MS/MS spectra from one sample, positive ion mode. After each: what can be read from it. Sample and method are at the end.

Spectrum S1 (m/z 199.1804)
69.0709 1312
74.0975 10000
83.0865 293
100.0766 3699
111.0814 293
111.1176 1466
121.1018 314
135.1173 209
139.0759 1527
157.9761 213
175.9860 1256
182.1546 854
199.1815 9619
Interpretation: Fragments with one fitting formula: 111.1176 C8H15+, 100.0766 C5H10NO+. tR 138 s.

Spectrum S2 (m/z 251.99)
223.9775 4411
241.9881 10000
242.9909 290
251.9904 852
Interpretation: Reads as inorganic or metal-containing ion. (p = 0.80). tR 138 s.

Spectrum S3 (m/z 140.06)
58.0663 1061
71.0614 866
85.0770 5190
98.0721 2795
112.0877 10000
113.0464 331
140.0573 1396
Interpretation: No confident match or formula. tR 139 s.

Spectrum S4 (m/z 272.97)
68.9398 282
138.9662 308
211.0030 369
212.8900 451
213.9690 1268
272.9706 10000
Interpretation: Reads as inorganic or metal-containing ion. (p = 0.65). tR 140 s.

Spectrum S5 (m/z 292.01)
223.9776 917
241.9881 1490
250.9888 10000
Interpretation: Reads as inorganic or metal-containing ion. (p = 0.80). tR 142 s.

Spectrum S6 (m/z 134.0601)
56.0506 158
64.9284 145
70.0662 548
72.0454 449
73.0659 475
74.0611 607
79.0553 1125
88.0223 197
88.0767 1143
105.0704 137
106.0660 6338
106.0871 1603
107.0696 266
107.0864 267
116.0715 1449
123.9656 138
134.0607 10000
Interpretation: Fragments with one fitting formula: 106.0660 C7H8N+. tR 143 s.

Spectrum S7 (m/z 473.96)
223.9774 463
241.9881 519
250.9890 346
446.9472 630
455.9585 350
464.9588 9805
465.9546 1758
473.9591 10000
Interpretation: Reads as inorganic or metal-containing ion. (p = 0.80). tR 144 s.

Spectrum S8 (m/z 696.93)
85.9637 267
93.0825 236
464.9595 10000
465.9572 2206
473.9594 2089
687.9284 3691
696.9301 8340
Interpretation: Reads as inorganic or metal-containing ion. (p = 0.80). tR 149 s.

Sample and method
Instrument: Q Exactive
Study design: A spectral library of chemical standards of compounds identified in root exudates of Avena barbata.
Preparation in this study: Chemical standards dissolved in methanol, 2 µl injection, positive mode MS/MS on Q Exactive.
Run type: standard
Method: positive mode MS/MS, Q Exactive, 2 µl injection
Extract: methanol
Material: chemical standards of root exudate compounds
Data set: Library of exudate compounds
Tags: Exudates, compounds, LCMS
Repository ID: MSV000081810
